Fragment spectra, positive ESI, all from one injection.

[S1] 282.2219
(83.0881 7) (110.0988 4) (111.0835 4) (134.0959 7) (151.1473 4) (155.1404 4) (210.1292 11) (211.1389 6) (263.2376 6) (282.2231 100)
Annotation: Tentative composition C20H28N+. tR 7.8 min.

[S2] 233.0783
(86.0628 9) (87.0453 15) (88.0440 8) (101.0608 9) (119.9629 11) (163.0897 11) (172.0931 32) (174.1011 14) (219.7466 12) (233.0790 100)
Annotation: Low-mass fragments fit 101.0608 C5H9O2+, 87.0453 C4H7O2+. No confident formula. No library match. tR 7.8 min.

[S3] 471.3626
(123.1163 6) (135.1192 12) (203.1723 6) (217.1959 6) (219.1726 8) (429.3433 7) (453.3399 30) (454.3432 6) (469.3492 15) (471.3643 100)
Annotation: No confident formula. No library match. tR 7.8 min.

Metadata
Organism or sample type: Homo sapiens
Acquired on: maXis (Bruker Daltonics maXis series)
Preparation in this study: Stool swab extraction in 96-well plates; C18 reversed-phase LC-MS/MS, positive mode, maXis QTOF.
Material: human stool
Study: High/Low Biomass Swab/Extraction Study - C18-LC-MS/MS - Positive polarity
Tags: HighBiomass, LowBiomass
